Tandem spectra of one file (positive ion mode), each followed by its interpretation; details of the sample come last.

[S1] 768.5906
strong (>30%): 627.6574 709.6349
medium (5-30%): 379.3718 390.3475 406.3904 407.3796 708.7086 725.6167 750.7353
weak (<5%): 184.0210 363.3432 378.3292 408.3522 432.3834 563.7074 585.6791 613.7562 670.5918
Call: Ion formula probably C44H83NO7P+. A better scan would help confirm this. Much of the strong signal is not assigned to this ion. RT = 59.9 min

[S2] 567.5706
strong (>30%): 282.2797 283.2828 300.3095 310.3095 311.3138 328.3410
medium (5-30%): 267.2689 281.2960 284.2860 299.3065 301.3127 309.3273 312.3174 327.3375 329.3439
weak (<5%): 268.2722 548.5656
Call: Composition C36H73N2O2+; not identified further. The selected precursor is its M+2 isotope peak. RT = 60.3 min

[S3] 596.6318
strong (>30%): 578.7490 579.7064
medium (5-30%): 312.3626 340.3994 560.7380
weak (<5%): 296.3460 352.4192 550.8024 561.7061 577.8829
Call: Ion formula probably C39H82NO2+. A better scan would help confirm this. RT = 59.9 min

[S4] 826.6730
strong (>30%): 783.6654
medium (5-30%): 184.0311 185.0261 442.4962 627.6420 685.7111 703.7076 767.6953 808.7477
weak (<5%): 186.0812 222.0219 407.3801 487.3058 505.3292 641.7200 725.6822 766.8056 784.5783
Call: Ion formula probably C48H92NO9+. A better scan would help confirm this. RT = 60.3 min

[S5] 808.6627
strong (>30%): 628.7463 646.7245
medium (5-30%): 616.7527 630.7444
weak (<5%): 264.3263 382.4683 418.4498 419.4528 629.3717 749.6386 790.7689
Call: Composition C48H90NO8+; not identified further. A better scan would help confirm this. Much of the strong signal is not assigned to this ion. RT = 60.3 min

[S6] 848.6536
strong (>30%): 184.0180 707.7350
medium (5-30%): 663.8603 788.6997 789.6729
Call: Ion formula probably C50H91NO7P+. A better scan would help confirm this. RT = 60.5 min

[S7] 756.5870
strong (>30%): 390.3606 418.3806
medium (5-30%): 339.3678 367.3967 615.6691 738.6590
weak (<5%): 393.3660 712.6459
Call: Composition C43H83NO7P+; not identified further. Likely class: Glycerophospholipids. A better scan would help confirm this. Estimated probability 0.97. RT = 60.4 min

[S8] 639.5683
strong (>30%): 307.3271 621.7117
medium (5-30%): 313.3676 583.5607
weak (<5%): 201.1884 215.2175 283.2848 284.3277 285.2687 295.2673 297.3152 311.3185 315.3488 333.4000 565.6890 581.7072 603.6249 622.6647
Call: Ion formula probably C43H75O3+. A better scan would help confirm this. Much of the strong signal is not assigned to this ion. RT = 60.2 min

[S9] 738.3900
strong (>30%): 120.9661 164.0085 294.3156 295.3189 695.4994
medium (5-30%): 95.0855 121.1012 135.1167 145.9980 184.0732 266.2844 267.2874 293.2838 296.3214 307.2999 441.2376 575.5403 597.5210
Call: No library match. No confident formula. By mass alone: 135.1167 C10H15+, 121.1012 C9H13+, 95.0855 C7H11+. RT = 59.4 min

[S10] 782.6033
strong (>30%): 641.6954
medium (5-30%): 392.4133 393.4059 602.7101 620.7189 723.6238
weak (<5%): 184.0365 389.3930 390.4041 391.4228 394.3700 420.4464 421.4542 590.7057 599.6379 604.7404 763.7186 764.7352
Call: Ion formula probably C45H85NO7P+. A better scan would help confirm this. Much of the strong signal is not assigned to this ion. RT = 60.7 min

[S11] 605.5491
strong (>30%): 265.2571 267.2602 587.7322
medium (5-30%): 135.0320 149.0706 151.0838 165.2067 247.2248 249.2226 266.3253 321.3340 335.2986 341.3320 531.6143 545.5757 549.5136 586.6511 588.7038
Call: Ion formula probably C39H73O4+. Much of the strong signal is not assigned to this ion. RT = 59.8 min

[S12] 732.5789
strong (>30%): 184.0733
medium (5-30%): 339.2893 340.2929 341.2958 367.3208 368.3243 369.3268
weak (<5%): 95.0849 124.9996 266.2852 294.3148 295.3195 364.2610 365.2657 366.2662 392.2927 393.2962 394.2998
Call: Ion formula probably C41H81NO7P+. The selected precursor is its M+2 isotope peak. Estimated probability 0.51. RT = 60.3 min

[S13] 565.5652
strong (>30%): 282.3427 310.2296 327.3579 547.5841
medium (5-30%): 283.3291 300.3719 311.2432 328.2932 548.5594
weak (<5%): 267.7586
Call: Composition C36H73N2O2+; not identified further. A better scan would help confirm this. Much of the strong signal is not assigned to this ion. RT = 60.1 min

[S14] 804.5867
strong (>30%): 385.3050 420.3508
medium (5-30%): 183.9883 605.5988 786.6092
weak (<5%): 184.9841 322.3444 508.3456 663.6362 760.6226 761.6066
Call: Composition C47H83NO7P+; not identified further. Likely class: Glycerophospholipids. A better scan would help confirm this. Estimated probability 0.98. RT = 60.5 min

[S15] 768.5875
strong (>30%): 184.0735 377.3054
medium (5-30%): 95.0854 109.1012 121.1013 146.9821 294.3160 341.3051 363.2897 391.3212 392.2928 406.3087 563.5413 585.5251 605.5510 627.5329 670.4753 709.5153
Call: Ion formula probably C44H83NO7P+. A better scan would help confirm this. Estimated probability 0.70. RT = 60.9 min.
Fragment ions: 709.5153: C41H74O7P+ (C3H9N lost) | 627.5329: C41H71O4+ (C3H12NO3P lost) | 605.5510: C39H73O4+ (C5H10NO3P lost) | 585.5251: C39H69O3+ (C5H14NO4P lost) | 563.5413: C37H71O3+ | 406.3087: C21H45NO4P+ | 392.2928: C20H43NO4P+ | 391.3212: C25H43O3+ | 377.3054: C24H41O3+ | 363.2897: C23H39O3+ | 341.3051: C21H41O3+ | 294.3160: C20H40N+ | 184.0735: C5H15NO4P+ | 121.1013: C9H13+ | 109.1012: C8H13+ | 95.0854: C7H11+

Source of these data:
Source: Homo sapiens
Mass spectrometer: LTQ Orbitrap Velos
Study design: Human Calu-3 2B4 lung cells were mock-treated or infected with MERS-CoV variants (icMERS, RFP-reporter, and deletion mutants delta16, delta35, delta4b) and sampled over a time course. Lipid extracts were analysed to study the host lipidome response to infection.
Sample metadata: method: lipidomics, positive mode; time: 12 hours; treatment: MERS-CoV delta4b mutant infection; material: Calu-3 2B4 cells
Dataset: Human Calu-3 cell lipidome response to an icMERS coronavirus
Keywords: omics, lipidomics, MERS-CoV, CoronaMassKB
